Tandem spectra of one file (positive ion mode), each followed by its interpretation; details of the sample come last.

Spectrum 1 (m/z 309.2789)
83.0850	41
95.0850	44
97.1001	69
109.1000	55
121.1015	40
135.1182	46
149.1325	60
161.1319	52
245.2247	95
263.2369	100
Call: Likely the lipid FA 18:2 ethyl ester (C20H36O2, [M+H]+). Retention 6.8 min.

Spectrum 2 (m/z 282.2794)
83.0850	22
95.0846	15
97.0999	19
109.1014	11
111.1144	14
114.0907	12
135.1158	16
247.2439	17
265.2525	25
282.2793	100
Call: Tentatively the lipid FA 18:1 amide (C18H35NO, [M+H]+). Retention 6.8 min.
Fragment ions: 83.0850 C6H11+; 95.0846 C7H11+; 109.1014 C8H13+; 114.0907 C6H12NO+; 135.1158 C10H15+; 265.2525 C18H33O+ (NH3 lost); 282.2793 precursor

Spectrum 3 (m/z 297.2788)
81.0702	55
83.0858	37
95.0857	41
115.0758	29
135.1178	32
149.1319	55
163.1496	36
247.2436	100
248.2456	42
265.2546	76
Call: The ion is C19H37O2+. Retention 6.9 min.

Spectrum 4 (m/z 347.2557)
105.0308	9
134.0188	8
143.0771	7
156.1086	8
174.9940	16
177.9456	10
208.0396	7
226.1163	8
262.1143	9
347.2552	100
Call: Best ion formula, uncertain: C20H36NaO3+. This ion alone may not settle the call. Retention 7.1 min.

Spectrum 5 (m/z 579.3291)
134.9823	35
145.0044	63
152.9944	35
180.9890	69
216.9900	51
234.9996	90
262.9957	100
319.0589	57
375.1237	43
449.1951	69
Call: Best ion formula, uncertain: C28H52O10P+. Retention 7.0 min.
Fragment ions: 145.0044 C5H6O3P+; 152.9944 C3H6O5P+; 180.9890 C4H6O6P+; 216.9900 C7H6O6P+; 234.9996 C7H8O7P+

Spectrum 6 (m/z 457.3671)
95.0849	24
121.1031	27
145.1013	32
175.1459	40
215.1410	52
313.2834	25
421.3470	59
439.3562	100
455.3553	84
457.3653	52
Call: Best ion formula, uncertain: C30H49O3+. Retention 6.8 min.

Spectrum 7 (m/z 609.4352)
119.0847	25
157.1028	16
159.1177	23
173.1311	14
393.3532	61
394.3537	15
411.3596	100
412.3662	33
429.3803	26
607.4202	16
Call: Best ion formula, uncertain: C35H61O8+. This scan alone may not settle the call. Retention 7.0 min.

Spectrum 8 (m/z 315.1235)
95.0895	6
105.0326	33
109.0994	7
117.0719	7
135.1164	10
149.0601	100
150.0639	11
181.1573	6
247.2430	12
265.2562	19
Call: Ion C18H19O5+, likely [M+H]+ of C18H18O5; structure open. Retention 6.9 min.
Ranked candidates for C18H18O5 [M+H]+: Diethylene glycol dibenzoate, O=C(OCCOCCOC(=O)c1ccccc1)c1ccccc1 (0.43); none of these (0.57)
Fragment ions: 105.0326 C7H5O+; 135.1164 C10H15+; 149.0601 C9H9O2+

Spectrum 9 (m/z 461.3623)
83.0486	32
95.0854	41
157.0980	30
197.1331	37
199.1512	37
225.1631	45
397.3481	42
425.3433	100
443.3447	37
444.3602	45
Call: Best ion formula, uncertain: C29H49O4+. Retention 6.8 min.

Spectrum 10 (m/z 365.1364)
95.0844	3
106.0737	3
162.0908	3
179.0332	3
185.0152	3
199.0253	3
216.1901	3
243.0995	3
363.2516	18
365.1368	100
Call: Best ion formula, uncertain: C20H22NaO5+. This scan alone may not settle the call. Retention 6.7 min.

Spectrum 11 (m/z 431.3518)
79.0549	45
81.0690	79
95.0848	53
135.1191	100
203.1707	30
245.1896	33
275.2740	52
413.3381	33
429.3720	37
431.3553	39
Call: The ion is C28H47O3+. Some main peaks are unassigned, so the spectrum may be mixed. Retention 7.0 min.

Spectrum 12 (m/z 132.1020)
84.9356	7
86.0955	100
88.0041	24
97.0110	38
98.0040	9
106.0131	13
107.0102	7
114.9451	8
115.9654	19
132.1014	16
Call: Tentatively Leucine, CC(C)CC(N)C(=O)O or a related isomer (C6H13NO2, [M+H]+). Retention 7.1 min.
Ranked candidates for C6H13NO2 [M+H]+: Leucine, CC(C)CC(N)C(=O)O (0.56); Isoleucine, CCC(C)C(N)C(=O)O (0.12); none of these (0.32)
Fragment ions: 86.0955 C5H12N+ (CH2O2 lost); 132.1014 precursor

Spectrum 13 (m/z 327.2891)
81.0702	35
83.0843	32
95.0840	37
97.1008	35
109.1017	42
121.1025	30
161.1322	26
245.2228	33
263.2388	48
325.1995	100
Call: Best ion formula, uncertain: C20H39O3+. Retention 6.9 min.

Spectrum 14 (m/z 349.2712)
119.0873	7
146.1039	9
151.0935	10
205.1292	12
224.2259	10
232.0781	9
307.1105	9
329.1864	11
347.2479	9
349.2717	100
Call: The ion is C20H38NaO3+. This ion alone may not settle the call. Retention 6.8 min.

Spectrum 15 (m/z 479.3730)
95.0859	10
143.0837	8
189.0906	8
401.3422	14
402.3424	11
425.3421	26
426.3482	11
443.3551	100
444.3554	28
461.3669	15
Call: The ion is C29H51O5+. This scan alone may not settle the call. Retention 6.9 min.

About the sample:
Sample origin: Homo sapiens
Instrument: maXis
Study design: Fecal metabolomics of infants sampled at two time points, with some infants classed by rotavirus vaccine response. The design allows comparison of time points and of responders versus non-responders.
Sample: material: stool; extract: ethanol extraction; recent antibiotic use: <6 months
Title: CMI - UVA Fecal Metabolomics 10.11.2018
MassIVE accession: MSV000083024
